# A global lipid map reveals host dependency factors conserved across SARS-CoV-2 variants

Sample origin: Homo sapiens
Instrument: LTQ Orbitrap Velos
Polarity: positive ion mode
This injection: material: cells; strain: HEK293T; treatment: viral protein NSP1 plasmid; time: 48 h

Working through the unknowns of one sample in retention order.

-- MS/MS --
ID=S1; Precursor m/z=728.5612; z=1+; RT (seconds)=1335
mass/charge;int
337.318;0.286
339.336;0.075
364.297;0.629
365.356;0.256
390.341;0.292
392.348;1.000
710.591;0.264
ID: Ion formula probably C41H79NO7P+. A better scan would help confirm this. Much of the strong signal is not assigned to this ion.

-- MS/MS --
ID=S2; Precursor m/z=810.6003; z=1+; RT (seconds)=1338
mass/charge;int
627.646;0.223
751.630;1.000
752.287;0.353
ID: Ion formula probably C44H86NNaO8P+. A better scan would help confirm this.

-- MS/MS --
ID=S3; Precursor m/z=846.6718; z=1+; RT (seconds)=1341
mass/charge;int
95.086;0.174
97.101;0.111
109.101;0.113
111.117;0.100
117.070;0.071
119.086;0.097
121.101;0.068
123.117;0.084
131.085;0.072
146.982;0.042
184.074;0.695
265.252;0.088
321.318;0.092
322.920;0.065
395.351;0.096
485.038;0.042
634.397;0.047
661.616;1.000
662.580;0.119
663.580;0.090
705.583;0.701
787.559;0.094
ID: Low-mass fragments fit 123.117 C9H15+, 119.086 C9H11+, 117.070 C9H9+, 111.117 C8H15+, 109.101 C8H13+, 97.101 C7H13+, 95.086 C7H11+. Formula: undetermined. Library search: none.

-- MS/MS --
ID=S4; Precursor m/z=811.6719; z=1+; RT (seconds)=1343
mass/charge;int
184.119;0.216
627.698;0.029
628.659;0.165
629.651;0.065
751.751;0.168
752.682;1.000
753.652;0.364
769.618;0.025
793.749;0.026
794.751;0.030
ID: Ion formula C47H92N2O6P+; adduct and structure open. A better scan would help confirm this.

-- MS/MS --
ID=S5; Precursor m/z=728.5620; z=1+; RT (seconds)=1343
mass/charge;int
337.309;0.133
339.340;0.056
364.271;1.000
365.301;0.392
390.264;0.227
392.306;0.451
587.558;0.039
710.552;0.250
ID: Ion formula C41H79NO7P+; adduct and structure open.

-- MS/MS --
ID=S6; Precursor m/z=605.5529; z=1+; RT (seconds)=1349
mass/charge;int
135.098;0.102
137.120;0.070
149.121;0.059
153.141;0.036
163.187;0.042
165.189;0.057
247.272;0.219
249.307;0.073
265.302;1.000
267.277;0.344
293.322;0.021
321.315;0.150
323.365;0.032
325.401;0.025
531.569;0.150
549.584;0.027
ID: Ion formula probably C39H73O4+. A better scan would help confirm this. Much of the strong signal is not assigned to this ion.

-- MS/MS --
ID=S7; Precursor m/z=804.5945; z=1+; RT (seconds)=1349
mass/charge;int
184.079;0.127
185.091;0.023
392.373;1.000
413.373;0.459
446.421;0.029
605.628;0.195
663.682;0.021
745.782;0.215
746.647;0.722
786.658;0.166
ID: Ion formula probably C47H83NO7P+. A better scan would help confirm this. Much of the strong signal is not assigned to this ion.

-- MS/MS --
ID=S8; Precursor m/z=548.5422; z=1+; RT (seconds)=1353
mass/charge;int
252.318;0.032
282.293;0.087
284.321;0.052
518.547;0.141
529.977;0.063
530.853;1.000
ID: Ion formula C36H70NO2+; adduct and structure open. A better scan would help confirm this. Much of the strong signal is not assigned to this ion.
